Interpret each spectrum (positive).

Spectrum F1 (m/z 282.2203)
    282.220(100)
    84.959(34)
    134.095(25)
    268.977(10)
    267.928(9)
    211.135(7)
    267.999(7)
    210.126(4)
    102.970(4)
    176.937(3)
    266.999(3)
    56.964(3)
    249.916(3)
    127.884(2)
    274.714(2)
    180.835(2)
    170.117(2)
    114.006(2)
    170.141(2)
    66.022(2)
The ion is C20H28N+. This scan alone may not settle the call. Eluted at 1169 s.

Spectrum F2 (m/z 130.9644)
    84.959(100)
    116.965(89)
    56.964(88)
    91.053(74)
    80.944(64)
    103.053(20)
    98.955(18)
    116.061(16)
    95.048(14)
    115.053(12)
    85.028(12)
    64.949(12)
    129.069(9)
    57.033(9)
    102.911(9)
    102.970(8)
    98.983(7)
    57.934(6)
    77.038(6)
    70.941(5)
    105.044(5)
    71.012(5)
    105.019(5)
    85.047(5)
Mass differences fit CH2O2 to 84.959, C2H2O3 to 56.964. Eluted at 1170 s.

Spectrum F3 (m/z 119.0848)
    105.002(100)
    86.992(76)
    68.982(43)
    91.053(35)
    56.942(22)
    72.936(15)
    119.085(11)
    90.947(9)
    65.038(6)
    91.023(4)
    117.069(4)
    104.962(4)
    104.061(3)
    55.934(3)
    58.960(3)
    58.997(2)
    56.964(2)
Ion formula probably C9H11+. This ion alone may not settle the call. Much of the strong signal is not assigned to this ion. Eluted at 1171 s.

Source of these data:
MS platform: Orbitrap Fusion Lumos
Sample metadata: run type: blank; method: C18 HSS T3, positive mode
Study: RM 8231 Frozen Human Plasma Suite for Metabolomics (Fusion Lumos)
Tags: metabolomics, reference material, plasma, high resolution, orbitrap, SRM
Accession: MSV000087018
